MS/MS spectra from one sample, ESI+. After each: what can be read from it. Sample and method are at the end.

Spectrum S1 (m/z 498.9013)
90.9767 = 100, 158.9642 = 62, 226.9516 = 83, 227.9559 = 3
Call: Likely salt cluster ion: C7H3O10F6Na6+. (p = 0.96). RT 405 s.

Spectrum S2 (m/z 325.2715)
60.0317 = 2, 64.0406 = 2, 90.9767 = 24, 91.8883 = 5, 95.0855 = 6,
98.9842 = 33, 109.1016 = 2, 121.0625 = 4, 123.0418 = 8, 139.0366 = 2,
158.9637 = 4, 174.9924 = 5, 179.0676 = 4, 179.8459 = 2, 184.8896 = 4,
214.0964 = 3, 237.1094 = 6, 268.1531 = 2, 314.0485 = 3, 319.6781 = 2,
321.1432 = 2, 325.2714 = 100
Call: Composition C18H38NaO3+; not identified further. This ion alone may not settle the call. RT 405 s.

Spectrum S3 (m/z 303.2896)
57.0704 = 55 <C4H9+>, 59.0497 = 13 <C3H7O+>, 71.0859 = 44 <C5H11+>, 72.0892 = 5, 75.9901 = 4,
85.1013 = 31 <C6H13+>, 90.9767 = 100, 97.0652 = 8 <C6H9O+>, 104.9567 = 5, 113.0602 = 10,
118.1584 = 4, 119.0658 = 5, 121.1016 = 6 <C9H13+>, 283.0875 = 5
Call: Composition C18H39O3+; not identified further. Likely class: Organooxygen compounds. (p = 0.99). RT 405 s.

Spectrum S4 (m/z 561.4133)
59.0496 = 10 <C3H7O+>, 89.0598 = 12, 89.0729 = 6, 91.8880 = 10, 245.8331 = 7,
284.2539 = 7, 337.2345 = 20 <C18H34NaO4+>, 339.2505 = 35 <C18H36NaO4+>, 344.0107 = 9, 346.7169 = 8,
438.9337 = 8, 561.4131 = 100 <precursor>
Call: Ion formula probably C32H58NaO6+. This scan alone may not settle the call. (p = 0.73). RT 407 s.

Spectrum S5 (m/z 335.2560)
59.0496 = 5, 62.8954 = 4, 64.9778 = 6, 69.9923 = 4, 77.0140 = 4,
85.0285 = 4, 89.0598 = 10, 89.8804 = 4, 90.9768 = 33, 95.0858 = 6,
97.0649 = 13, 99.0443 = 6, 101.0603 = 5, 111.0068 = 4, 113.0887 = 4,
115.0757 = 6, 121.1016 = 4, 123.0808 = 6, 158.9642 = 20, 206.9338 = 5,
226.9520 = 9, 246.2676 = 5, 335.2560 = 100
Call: Composition C19H36NaO3+; not identified further. This ion alone may not settle the call. RT 407 s.

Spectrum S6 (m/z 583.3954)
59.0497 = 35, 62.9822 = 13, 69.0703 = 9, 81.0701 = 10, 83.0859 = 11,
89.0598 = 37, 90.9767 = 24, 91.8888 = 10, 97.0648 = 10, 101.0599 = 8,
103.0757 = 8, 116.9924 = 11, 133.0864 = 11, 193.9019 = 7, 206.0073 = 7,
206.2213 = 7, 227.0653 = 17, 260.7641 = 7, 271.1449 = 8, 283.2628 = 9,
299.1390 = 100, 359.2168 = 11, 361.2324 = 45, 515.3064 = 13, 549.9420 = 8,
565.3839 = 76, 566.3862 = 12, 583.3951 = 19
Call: By mass alone: 133.0864 C6H13O3+, 103.0757 C5H11O2+, 101.0599 C5H9O2+, 97.0648 C6H9O+, 89.0598 C4H9O2+, 83.0859 C6H11+, 81.0701 C6H9+, 69.0703 C5H9+, 59.0497 C3H7O+. Possible markers: 89.0598 (polyethylene glycol unit). No confident formula. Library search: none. RT 409 s.

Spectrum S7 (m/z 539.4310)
55.0547 = 59 <C4H7+>, 57.0704 = 40 <C4H9+>, 64.9778 = 57, 67.0546 = 55 <C5H7+>, 69.0702 = 82 <C5H9+>,
71.0859 = 27 <C5H11+>, 81.0701 = 100 <C6H9+>, 83.0494 = 27 <C5H7O+>, 83.0857 = 65 <C6H11+>, 93.0699 = 38 <C7H9+>,
95.0856 = 89 <C7H11+>, 97.1013 = 72 <C7H13+>, 101.0599 = 76 <C5H9O2+>, 107.0856 = 34 <C8H11+>, 109.1014 = 52 <C8H13+>,
111.0443 = 82 <C6H7O2+>, 111.1170 = 30 <C8H15+>, 119.0858 = 29 <C9H11+>, 121.1013 = 44 <C9H13+>, 123.1170 = 27 <C9H15+>,
129.0547 = 34 <C6H9O3+>, 133.1016 = 39 <C10H13+>, 135.1172 = 25 <C10H15+>, 161.1325 = 38 <C12H17+>, 163.1482 = 33 <C12H19+>,
200.9527 = 84, 343.2636 = 30, 391.3570 = 24 <C26H47O2+>
Call: Ion formula probably C32H59O6+. This ion alone may not settle the call. (p = 0.67). RT 410 s.

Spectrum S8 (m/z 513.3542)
55.0548 = 4 <C4H7+>, 57.0387 = 5, 57.0704 = 5 <C4H9+>, 62.9822 = 5, 69.0702 = 5 <C5H9+>,
71.0859 = 4 <C5H11+>, 77.9690 = 4, 81.0699 = 5 <C6H9+>, 83.0858 = 5 <C6H11+>, 85.0285 = 4 <C4H5O2+>,
89.0598 = 4, 90.9767 = 5, 91.8879 = 5, 95.0857 = 6 <C7H11+>, 97.1012 = 7 <C7H13+>,
109.1013 = 4 <C8H13+>, 149.1329 = 3 <C11H17+>, 161.1325 = 4 <C12H17+>, 163.1481 = 4 <C12H19+>, 181.1592 = 5 <C12H21O+>,
211.0709 = 9 <C9H11N2O4+>, 263.2373 = 4 <C18H31O+>, 267.1333 = 4, 268.1406 = 8, 371.2162 = 10,
415.3574 = 8, 495.3429 = 4 <C27H47N2O6+ loss of H2O>, 513.3542 = 100 <precursor>
Call: Ion formula probably C27H49N2O7+. This scan alone may not settle the call. (p = 0.78). RT 410 s.

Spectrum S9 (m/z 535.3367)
57.0704 = 10 <C4H9+>, 62.9822 = 40, 67.0546 = 17 <C5H7+>, 71.0860 = 8 <C5H11+>, 73.0471 = 10,
81.0701 = 27 <C6H9+>, 87.0441 = 24 <C4H7O2+>, 93.0700 = 10 <C7H9+>, 95.0856 = 29 <C7H11+>, 97.0650 = 11 <C6H9O+>,
99.0442 = 10 <C5H7O2+>, 109.1015 = 11 <C8H13+>, 115.0394 = 10 <C5H7O3+>, 119.0857 = 13 <C9H11+>, 121.1015 = 17 <C9H13+>,
123.1172 = 10 <C9H15+>, 125.0967 = 8 <C8H13O+>, 133.1017 = 9 <C10H13+>, 149.1326 = 9 <C11H17+>, 161.0965 = 9 <C11H13O+>,
183.1380 = 12 <C11H19O2+>, 255.1562 = 11, 256.1601 = 9, 285.1437 = 10, 299.0620 = 22,
339.2502 = 11, 501.3936 = 10, 535.3367 = 100 <precursor>
Call: Ion formula probably C27H48N2NaO7+. This ion alone may not settle the call. (p = 0.57). RT 411 s.

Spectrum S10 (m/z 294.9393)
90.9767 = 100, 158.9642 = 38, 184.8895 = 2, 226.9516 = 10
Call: Likely inorganic or metal-containing ion. (p = 0.80). RT 412 s.

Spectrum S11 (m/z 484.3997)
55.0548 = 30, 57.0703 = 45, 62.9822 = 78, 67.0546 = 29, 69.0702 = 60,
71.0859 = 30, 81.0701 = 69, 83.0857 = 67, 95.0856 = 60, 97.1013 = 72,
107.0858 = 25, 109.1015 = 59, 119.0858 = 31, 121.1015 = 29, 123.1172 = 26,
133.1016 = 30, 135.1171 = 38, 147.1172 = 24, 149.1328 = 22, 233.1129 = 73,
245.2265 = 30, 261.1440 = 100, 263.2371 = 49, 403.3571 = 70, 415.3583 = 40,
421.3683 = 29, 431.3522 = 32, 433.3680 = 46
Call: By mass alone: 149.1328 C11H17+, 147.1172 C11H15+, 135.1171 C10H15+, 133.1016 C10H13+, 123.1172 C9H15+, 121.1015 C9H13+, 119.0858 C9H11+, 109.1015 C8H13+, 107.0858 C8H11+, 97.1013 C7H13+, 95.0856 C7H11+, 83.0857 C6H11+, 81.0701 C6H9+, 71.0859 C5H11+, 69.0702 C5H9+, 67.0546 C5H7+, 57.0703 C4H9+, 55.0548 C4H7+. No confident formula. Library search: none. RT 412 s.

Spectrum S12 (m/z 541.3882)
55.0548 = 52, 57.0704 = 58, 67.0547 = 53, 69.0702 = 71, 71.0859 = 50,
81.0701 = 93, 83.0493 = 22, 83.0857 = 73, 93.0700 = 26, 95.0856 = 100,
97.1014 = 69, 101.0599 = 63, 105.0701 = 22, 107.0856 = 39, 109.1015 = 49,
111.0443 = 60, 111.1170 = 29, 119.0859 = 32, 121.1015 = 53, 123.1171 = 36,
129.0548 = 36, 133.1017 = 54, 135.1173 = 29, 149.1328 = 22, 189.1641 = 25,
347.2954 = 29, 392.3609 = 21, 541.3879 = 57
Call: Formula candidates: C34H53O5+ (100% of fragment height). Under C34H53O5+: assigned ions: 347.2954 C23H39O2+, 189.1641 C14H21+, 149.1328 C11H17+, 135.1173 C10H15+, 133.1017 C10H13+, 129.0548 C6H9O3+, 123.1171 C9H15+, 121.1015 C9H13+, 119.0859 C9H11+, 111.1170 C8H15+, 111.0443 C6H7O2+, 109.1015 C8H13+, 107.0856 C8H11+, 105.0701 C8H9+, 101.0599 C5H9O2+, 97.1014 C7H13+, 95.0856 C7H11+, 93.0700 C7H9+, 83.0857 C6H11+, 83.0493 C5H7O+, 81.0701 C6H9+, 71.0859 C5H11+, 69.0702 C5H9+, 67.0547 C5H7+, 57.0704 C4H9+, 55.0548 C4H7+. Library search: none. RT 413 s.

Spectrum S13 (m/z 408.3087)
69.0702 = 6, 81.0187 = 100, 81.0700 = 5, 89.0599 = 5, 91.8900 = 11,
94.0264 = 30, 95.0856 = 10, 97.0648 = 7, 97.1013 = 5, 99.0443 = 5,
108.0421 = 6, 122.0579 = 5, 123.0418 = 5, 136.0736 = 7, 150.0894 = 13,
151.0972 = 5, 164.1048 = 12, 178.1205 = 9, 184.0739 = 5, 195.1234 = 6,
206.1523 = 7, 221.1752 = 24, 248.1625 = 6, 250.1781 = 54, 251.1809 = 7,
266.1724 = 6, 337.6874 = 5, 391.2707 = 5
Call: By mass alone: 99.0443 C5H7O2+, 97.0648 C6H9O+, 95.0856 C7H11+, 89.0599 C4H9O2+, 81.0700 C6H9+, 69.0702 C5H9+. No confident formula. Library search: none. RT 413 s.

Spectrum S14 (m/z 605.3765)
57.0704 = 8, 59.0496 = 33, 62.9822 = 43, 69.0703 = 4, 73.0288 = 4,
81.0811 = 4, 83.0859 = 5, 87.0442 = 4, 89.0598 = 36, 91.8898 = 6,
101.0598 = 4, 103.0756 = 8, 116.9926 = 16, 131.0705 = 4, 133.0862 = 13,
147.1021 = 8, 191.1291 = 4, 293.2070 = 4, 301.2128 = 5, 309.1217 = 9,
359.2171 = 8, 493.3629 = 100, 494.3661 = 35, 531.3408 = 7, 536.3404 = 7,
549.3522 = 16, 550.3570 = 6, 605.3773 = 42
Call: By mass alone: 147.1021 C7H15O3+, 133.0862 C6H13O3+, 103.0756 C5H11O2+, 89.0598 C4H9O2+, 83.0859 C6H11+, 59.0496 C3H7O+, 57.0704 C4H9+. Possible markers: 89.0598 (polyethylene glycol unit). No confident formula. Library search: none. RT 414 s.

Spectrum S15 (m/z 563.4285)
247.1669 = 10 <C14H24NaO2+>, 339.2507 = 100 <C18H36NaO4+>, 340.2541 = 19, 563.4283 = 11 <precursor>
Call: Ion formula probably C32H60NaO6+. (p = 0.59). RT 417 s.

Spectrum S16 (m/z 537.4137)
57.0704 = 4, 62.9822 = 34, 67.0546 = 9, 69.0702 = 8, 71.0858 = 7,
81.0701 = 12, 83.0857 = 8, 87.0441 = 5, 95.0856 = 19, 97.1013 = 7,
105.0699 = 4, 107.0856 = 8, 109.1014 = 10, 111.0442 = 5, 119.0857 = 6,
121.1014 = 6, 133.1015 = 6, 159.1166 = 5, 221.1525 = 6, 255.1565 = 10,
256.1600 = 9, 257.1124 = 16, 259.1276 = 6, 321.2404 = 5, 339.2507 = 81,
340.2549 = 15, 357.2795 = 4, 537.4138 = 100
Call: By mass alone: 133.1015 C10H13+, 121.1014 C9H13+, 119.0857 C9H11+, 111.0442 C6H7O2+, 109.1014 C8H13+, 107.0856 C8H11+, 105.0699 C8H9+, 97.1013 C7H13+, 95.0856 C7H11+, 87.0441 C4H7O2+, 83.0857 C6H11+, 81.0701 C6H9+, 71.0858 C5H11+, 69.0702 C5H9+, 67.0546 C5H7+, 57.0704 C4H9+. No confident formula. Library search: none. RT 418 s.

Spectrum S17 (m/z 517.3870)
55.0548 = 11 <C4H7+>, 57.0704 = 9 <C4H9+>, 67.0546 = 14 <C5H7+>, 69.0703 = 15 <C5H9+>, 81.0701 = 21 <C6H9+>,
83.0857 = 20 <C6H11+>, 87.0442 = 11 <C4H7O2+>, 90.9767 = 12, 93.0700 = 8 <C7H9+>, 95.0857 = 22 <C7H11+>,
97.1013 = 11 <C7H13+>, 104.1072 = 8, 107.0857 = 12 <C8H11+>, 109.1013 = 13 <C8H13+>, 111.1170 = 7 <C8H15+>,
119.0857 = 10 <C9H11+>, 121.1015 = 9 <C9H13+>, 123.1171 = 12 <C9H15+>, 125.0966 = 9 <C8H13O+>, 131.0858 = 9 <C10H11+>,
135.1170 = 7 <C10H15+>, 163.1481 = 8 <C12H19+>, 199.1700 = 8 <C12H23O2+>, 235.1309 = 13 <C12H20NaO3+>, 236.1345 = 18,
375.2532 = 7, 501.3938 = 10, 517.3879 = 100 <precursor>
Call: Ion formula probably C30H54NaO5+. (p = 0.53). RT 418 s.

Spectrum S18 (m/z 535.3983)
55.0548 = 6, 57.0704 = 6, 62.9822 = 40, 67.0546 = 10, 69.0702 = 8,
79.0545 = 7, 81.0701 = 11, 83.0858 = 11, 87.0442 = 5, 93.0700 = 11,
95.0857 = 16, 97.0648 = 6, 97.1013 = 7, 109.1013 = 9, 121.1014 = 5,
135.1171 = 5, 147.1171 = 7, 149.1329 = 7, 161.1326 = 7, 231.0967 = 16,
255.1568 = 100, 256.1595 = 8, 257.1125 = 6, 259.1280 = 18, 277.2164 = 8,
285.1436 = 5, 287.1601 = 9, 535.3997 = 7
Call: Ion formula probably C32H55O6+. This ion alone may not settle the call. RT 420 s.

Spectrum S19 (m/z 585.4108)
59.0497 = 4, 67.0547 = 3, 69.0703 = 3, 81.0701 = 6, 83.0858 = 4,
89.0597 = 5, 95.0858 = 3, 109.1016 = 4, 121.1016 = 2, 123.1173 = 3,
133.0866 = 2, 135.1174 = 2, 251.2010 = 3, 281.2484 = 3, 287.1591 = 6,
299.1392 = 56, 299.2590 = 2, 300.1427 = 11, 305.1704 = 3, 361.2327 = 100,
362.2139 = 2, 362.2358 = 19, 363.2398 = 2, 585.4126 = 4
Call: Ion formula probably C31H57N2O8+. This scan alone may not settle the call. RT 420 s.

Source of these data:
Sample origin: Homo sapiens
Mass spectrometer: Q Exactive
Study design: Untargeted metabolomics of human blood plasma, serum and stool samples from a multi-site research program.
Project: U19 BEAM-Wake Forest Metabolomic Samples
Keywords: Serum, Plasma, Fecal
